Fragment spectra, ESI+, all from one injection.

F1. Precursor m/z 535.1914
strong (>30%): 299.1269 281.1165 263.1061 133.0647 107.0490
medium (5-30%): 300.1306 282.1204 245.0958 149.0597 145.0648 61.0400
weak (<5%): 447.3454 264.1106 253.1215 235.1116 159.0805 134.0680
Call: Formula candidates: C25H31N2O11+, score 0.52. Assuming C25H31N2O11+: fragment formulas: 299.1269 C18H19O4+, 281.1165 C18H17O3+, 263.1061 C18H15O2+, 245.0958 C18H13O+, 159.0805 C11H11O+, 149.0597 C9H9O2+, 145.0648 C10H9O+, 133.0647 C9H9O+, 107.0490 C7H7O+. It comes off at 3.5 min.

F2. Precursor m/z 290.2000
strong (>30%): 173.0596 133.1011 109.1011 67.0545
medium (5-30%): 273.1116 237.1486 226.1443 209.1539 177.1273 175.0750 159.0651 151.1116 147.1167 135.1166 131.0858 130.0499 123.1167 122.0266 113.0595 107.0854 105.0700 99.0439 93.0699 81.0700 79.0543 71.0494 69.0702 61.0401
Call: Low-mass fragments fit 123.1167 C9H15+, 109.1011 C8H13+, 81.0700 C6H9+, 79.0543 C6H7+, 71.0494 C4H7O+, 69.0702 C5H9+, 67.0545 C5H7+. It comes off at 3.5 min.

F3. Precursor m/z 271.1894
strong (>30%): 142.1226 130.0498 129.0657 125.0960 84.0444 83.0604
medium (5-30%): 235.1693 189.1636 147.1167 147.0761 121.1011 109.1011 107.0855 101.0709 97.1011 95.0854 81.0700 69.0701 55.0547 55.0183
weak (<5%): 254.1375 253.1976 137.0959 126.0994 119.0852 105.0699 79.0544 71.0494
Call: Tentative composition C15H27O4+. This ion alone may not settle the call. Much of the strong signal is not assigned to this ion. It comes off at 3.6 min.

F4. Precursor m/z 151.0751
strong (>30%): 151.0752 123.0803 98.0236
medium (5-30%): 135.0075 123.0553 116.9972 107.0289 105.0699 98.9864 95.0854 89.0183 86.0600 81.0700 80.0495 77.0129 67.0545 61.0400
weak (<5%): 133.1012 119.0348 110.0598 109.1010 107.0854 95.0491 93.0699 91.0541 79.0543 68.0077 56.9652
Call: Composition C9H11O2+; not identified further. It comes off at 3.5 min.

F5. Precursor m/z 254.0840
strong (>30%): 130.0498 [C5H8NO3+ from *CC(NC(C)=O)C(=O)O] 91.0542 [C7H7+ benzyl/tropylium] 84.0444 [C4H6NO+]
medium (5-30%): 212.0739 [C10H14NO2S+ (loss of C2H2O)] 195.0476 [C10H11O2S+ from *C(CSCc1ccccc1)C(=O)O] 194.1174 [C11H16NO2+ (loss of COS)] 149.0418 [C9H9S+] 142.1226 138.0548 [C7H8NO2+] 125.0960 [C8H13O+] 102.0548 [C4H8NO2+] 97.1011 [C7H13+] 55.0547 [C4H7+]
weak (<5%): 217.1217 188.0708 166.0687 135.0798 119.0854 114.0659 107.0855 [C8H11+] 95.0853 93.0696 83.0856 83.0604 81.0700 [C6H9+] 69.0702 61.0400 55.0183
Call: [M+H]+ of C12H15NO3S, probably Benzylmercapturic acid, CC(=O)NC(CSCc1ccccc1)C(=O)O. It comes off at 3.4 min.
Chance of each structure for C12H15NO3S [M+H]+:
Benzylmercapturic acid, CC(=O)NC(CSCc1ccccc1)C(=O)O, p=0.72
other, p=0.28

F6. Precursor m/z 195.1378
strong (>30%): 135.1167 [C10H15+ (loss of C2H4O2)] 121.0283 93.0698 [C7H9+]
medium (5-30%): 195.1381 [C12H19O2+ precursor] 177.1272 [C12H17O+ (loss of H2O)] 177.0539 159.1167 [C12H15+ (loss of 2 H2O)] 153.0659 149.1324 [C11H17+ (loss of CH2O2)] 149.0960 [C10H13O+ (loss of C2H6O)] 135.0806 [C9H11O+ (loss of C3H8O)] 135.0441 133.1010 [C10H13+ (loss of C2H6O2)] 131.0853 [C10H11+ (loss of C2H8O2)] 121.1010 [C9H13+ (loss of C3H6O2)] 121.0650 [C8H9O+ (loss of C4H10O)] 119.0856 [C9H11+ (loss of C3H8O2)] 109.1013 [C8H13+ (loss of C4H6O2)] 107.0855 [C8H11+ (loss of C4H8O2)] 95.0855 [C7H11+] 91.0542 [C7H7+] 89.0598 81.0700 [C6H9+] 79.0544 [C6H7+] 70.0654 69.0701 [C5H9+] 67.0545 [C5H7+] 58.0655
Call: Composition C12H19O2+; not identified further. It comes off at 3.6 min.

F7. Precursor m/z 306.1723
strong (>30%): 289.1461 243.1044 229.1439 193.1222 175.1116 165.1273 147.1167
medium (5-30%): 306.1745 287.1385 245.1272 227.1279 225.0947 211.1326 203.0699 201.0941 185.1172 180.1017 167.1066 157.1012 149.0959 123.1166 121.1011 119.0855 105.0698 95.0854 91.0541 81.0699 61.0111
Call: Neutral losses: NH3 to 289.1461. Formula candidates: C14H28NO4S+, score 0.76. Assuming C14H28NO4S+: fragment formulas: 289.1461 C14H25O4S+, 243.1044 C12H19O3S+, 229.1439 C12H21O4+, 227.1279 C12H19O4+, 225.0947 C12H17O2S+, 211.1326 C12H19O3+, 201.0941 C10H17O2S+, 193.1222 C12H17O2+, 185.1172 C10H17O3+, 175.1116 C12H15O+, 167.1066 C10H15O2+, 165.1273 C11H17O+, 157.1012 C12H13+, 149.0959 C10H13O+, 147.1167 C11H15+, 123.1166 C9H15+, 121.1011 C9H13+, 119.0855 C9H11+, 105.0698 C8H9+, 95.0854 C7H11+, 91.0541 C7H7+, 81.0699 C6H9+, 61.0111 C2H5S+. It comes off at 3.4 min.

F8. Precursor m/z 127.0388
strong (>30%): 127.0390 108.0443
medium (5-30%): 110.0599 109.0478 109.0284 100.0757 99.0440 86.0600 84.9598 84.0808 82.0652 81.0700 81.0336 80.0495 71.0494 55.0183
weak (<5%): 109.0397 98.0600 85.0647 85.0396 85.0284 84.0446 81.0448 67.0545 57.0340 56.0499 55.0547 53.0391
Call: Neutral losses: H2O to 109.0284, CO to 99.0440, CH2O2 to 81.0336. Low-mass fragments fit 109.0284 C6H5O2+, 99.0440 C5H7O2+, 85.0396 C3H5N2O+, 81.0448 C4H5N2+, 81.0336 C5H5O+, 71.0494 C4H7O+, 67.0545 C5H7+, 57.0340 C3H5O+, 55.0547 C4H7+, 55.0183 C3H3O+, 53.0391 C4H5+. It comes off at 3.5 min.

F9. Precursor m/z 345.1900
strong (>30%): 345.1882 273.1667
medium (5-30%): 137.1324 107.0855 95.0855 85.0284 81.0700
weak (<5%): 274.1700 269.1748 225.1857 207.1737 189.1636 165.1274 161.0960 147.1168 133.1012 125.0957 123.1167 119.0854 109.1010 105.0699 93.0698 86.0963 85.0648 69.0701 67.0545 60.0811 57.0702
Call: Low-mass fragments fit 147.1168 C11H15+, 137.1324 C10H17+, 133.1012 C10H13+, 123.1167 C9H15+, 119.0854 C9H11+, 109.1010 C8H13+, 107.0855 C8H11+, 95.0855 C7H11+, 93.0698 C7H9+, 85.0648 C5H9O+, 85.0284 C4H5O2+, 81.0700 C6H9+, 69.0701 C5H9+, 60.0811 C3H10N+, 57.0702 C4H9+. Commonly read as 85.0284 (the acylcarnitine marker), though other structures fit. It comes off at 3.4 min.

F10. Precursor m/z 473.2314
strong (>30%): 298.1405 [C15H22O6+•] 297.1664 85.0284 [C4H5O2+]
medium (5-30%): 473.2320 [C22H37N2O7S+ precursor] 297.2029 [C12H29N2O6+] 263.1275 [C15H19O4+] 251.1276 [C14H19O4+] 219.1745 [C15H23O+] 201.1636 [C15H21+] 161.1322 [C12H17+] 159.1167 [C12H15+] 149.0959 [C10H13O+] 145.1011 [C11H13+] 135.1167 [C10H15+] 130.0860 [C6H12NO2+] 127.0864 [C6H11N2O+] 122.0268 [C3H8NO2S+] 121.1010 [C9H13+] 119.0853 [C9H11+] 109.1012 [C8H13+] 107.0854 [C8H11+] 105.0695 [C8H9+] 95.0855 [C7H11+] 93.0699 [C7H9+] 84.0807 [C5H10N+] 83.0492 [C5H7O+] 81.0700 [C6H9+] 61.0400
Call: Tentative composition C22H37N2O7S+. This scan alone may not settle the call. It comes off at 3.5 min.

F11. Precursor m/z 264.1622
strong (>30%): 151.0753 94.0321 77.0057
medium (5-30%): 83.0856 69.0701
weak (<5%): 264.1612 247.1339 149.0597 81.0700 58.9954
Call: Formula candidates: C12H26NO3S+, score 0.85. Assuming C12H26NO3S+: peaks explained: 94.0321 C2H8NOS+, 83.0856 C6H11+, 77.0057 C2H5OS+, 69.0701 C5H9+. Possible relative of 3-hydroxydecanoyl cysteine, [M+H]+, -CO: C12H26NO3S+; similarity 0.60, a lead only. It comes off at 3.4 min.

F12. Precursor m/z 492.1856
strong (>30%): 299.1269 [C18H19O4+] 281.1164 [C18H17O3+] 133.0647 [C9H9O+] 107.0490 [C7H7O+]
medium (5-30%): 300.1301 263.1060 [C18H15O2+] 245.0963 [C18H13O+] 219.1744 [C15H23O+] 201.1636 [C15H21+] 161.1324 [C12H17+] 149.0597 [C9H9O2+] 145.1011 [C11H13+] 145.0647 [C10H9O+] 134.0680 119.0853 [C9H11+] 95.0855 [C7H11+] 81.0699 [C6H9+] 61.0400
weak (<5%): 447.3457 282.1198 220.1780 202.1670 159.1167 [C12H15+] 159.0806 121.1011 109.1011 107.0854 105.0698 [C8H9+]
Call: [M+NH4]+ of C24H26O10; a weak lead is Enterolactone 3''-glucuronide, O=C1OCC(Cc2cccc(OC3OC(C(=O)O)C(O)C(O)C3O)c2)C1Cc1cccc(O)c1 or something close to it. Class: Lignan glycosides. It comes off at 3.5 min.
Chance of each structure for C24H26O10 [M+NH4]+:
Enterolactone 3''-glucuronide, O=C1OCC(Cc2cccc(OC3OC(C(=O)O)C(O)C(O)C3O)c2)C1Cc1cccc(O)c1, p=0.08
Enterolactone 3'-glucuronide, O=C1OCC(Cc2cccc(O)c2)C1Cc1cccc(OC2OC(C(=O)O)C(O)C(O)C2O)c1, p=0.07
other, p=0.85

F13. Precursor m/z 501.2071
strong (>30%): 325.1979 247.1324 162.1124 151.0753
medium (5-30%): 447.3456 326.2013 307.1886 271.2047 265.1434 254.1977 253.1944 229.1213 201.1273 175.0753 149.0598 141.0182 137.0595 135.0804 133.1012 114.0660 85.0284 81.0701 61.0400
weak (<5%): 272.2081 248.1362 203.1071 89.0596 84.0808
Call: Formula candidates: C22H33N2O11+, score 0.55. Assuming C22H33N2O11+: peaks explained: 271.2047 C19H27O+, 265.1434 C15H21O4+, 253.1944 C19H25+, 247.1324 C15H19O3+, 229.1213 C15H17O2+, 203.1071 C13H15O2+, 201.1273 C14H17O+, 175.0753 C11H11O2+, 162.1124 C7H16NO3+, 151.0753 C9H11O2+, 149.0598 C9H9O2+, 141.0182 C6H5O4+, 137.0595 C8H9O2+, 135.0804 C9H11O+, 133.1012 C10H13+, 89.0596 C4H9O2+, 85.0284 C4H5O2+, 84.0808 C5H10N+, 81.0701 C6H9+. It comes off at 3.5 min.

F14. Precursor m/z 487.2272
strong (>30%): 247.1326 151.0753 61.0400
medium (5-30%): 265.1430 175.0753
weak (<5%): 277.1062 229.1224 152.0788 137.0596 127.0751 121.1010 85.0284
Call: Formula candidates: C22H35N2O10+, score 0.23. It comes off at 3.4 min.

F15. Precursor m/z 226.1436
strong (>30%): 226.1437 [C12H20NO3+ precursor] 142.0862 [C7H12NO2+ (loss of C5H8O)] 135.0439
medium (5-30%): 153.0545 [C8H9O3+ (loss of C4H11N)] 109.0647 [C7H9O+] 107.0490 [C7H7O+] 95.0490 [C6H7O+] 86.0237 [C3H4NO2+] 81.0700 [C6H9+] 79.0543 [C6H7+] 74.0966 [C4H12N+] 72.0810 [C4H10N+] 57.0703 [C4H9+]
weak (<5%): 208.1335 191.1067 180.1380 [C11H18NO+ (loss of CH2O2)] 170.0811 166.1223 [C10H16NO+ (loss of C2H4O2)] 143.0900 136.0473 129.0546 125.0597 124.0756 121.1010 110.0600 85.0285 83.0492 [C5H7O+] 67.0545
Call: Composition C12H20NO3+; not identified further. It comes off at 3.4 min.

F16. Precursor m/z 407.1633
strong (>30%): 233.0265 [C12H9O3S+]
medium (5-30%): 407.1624 [C20H27N2O5S+ precursor] 322.0738 [C15H16NO5S+ (loss of C5H11N)] 318.1150 [C17H20NO3S+ (loss of C3H7NO2)] 294.0786 [C14H16NO4S+] 276.0683 [C14H14NO3S+] 274.1432 [C16H20NO3+] 235.0420 [C12H11O3S+] 234.0298 205.0318 [C11H9O2S+] 203.0700 [C12H11O3+] 193.0316 [C10H9O2S+] 112.0756 [C6H10NO+] 88.0393 [C3H6NO2+] 86.0964 [C5H12N+] 81.0700 [C6H9+] 69.0701 [C5H9+]
weak (<5%): 259.0419 [C14H11O3S+] 195.1377 [C12H19O2+] 191.0158 189.0543 187.0390 177.1273 177.0367 [C10H9OS+] 167.0161 149.1323 135.1167 [C10H15+] 84.0808
Call: C20H27N2O5S+; most likely C20H26N2O5S as [M+H]+. No structure assigned. This scan alone may not settle the call. It comes off at 3.5 min.

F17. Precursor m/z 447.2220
strong (>30%): 235.1691 [C15H23O2+] 217.1586 [C15H21O+] 147.1167 [C11H15+] 137.0596 [C8H9O2+] 107.0854 [C8H11+] 83.0492 [C5H7O+]
medium (5-30%): 253.1795 [C15H25O3+] 253.1430 [C14H21O4+] 235.1326 [C14H19O3+] 218.1620 189.1635 [C14H21+] 159.1168 [C12H15+] 153.1272 [C10H17O+] 145.1011 [C11H13+] 138.0630 135.1167 [C10H15+] 133.1010 [C10H13+] 131.0853 [C10H11+] 125.0960 [C8H13O+] 121.1010 [C9H13+] 119.0854 [C9H11+] 111.0803 [C7H11O+] 109.1011 [C8H13+] 95.0854 [C7H11+] 95.0490 [C6H7O+] 93.0697 [C7H9+] 81.0699 [C6H9+] 71.0494 [C4H7O+]
Call: C21H35O10+; most likely C21H34O10 as [M+H]+. No structure assigned. It comes off at 3.6 min.

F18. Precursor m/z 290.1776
strong (>30%): 273.1516 [C14H25O3S+ (loss of NH3)] 144.1018 [C7H14NO2+] 127.1116 [C8H15O+] 122.0270 [C3H8NO2S+] 109.1011 [C8H13+]
medium (5-30%): 227.1091 [C12H19O2S+ (loss of C2H9NO)] 195.1381 [C12H19O2+ (loss of C2H9NOS)] 185.0994 [C10H17OS+] 177.1272 [C12H17O+] 159.1167 [C12H15+] 149.1325 [C11H17+] 147.1166 [C11H15+] 135.1166 [C10H15+] 133.1012 [C10H13+] 130.0499 [C5H8NO3+] 121.1008 [C9H13+] 120.0808 [C8H10N+] 119.0854 [C9H11+] 111.0803 [C7H11O+] 107.0855 [C8H11+] 97.0649 [C6H9O+] 93.0699 [C7H9+] 85.0647 [C5H9O+] 85.0285 [C4H5O2+] 83.0855 [C6H11+] 81.0700 [C6H9+] 71.0494 [C4H7O+] 67.0545 [C5H7+]
Call: Tentative composition C14H28NO3S+. This scan alone may not settle the call. It comes off at 3.4 min.

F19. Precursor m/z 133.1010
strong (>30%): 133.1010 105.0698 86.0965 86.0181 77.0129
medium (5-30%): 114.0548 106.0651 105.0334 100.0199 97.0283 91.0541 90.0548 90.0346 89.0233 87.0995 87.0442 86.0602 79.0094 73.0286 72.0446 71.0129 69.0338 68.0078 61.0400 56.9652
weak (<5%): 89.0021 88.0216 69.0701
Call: Neutral losses: C2H4 to 105.0698, C3H6 to 91.0541. Low-mass fragments fit 105.0698 C8H9+, 91.0541 C7H7+. Commonly read as 91.0541 (benzyl or tropylium), though other structures fit. It comes off at 3.5 min.

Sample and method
Organism: Homo sapiens
Acquired on: Q Exactive
Preparation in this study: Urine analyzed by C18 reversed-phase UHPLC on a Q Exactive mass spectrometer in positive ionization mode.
Method: C18 RP-UHPLC positive mode, Q Exactive
Material: urine
Clinical group: type 1 diabetes
Project: SEED Grants - - Urine
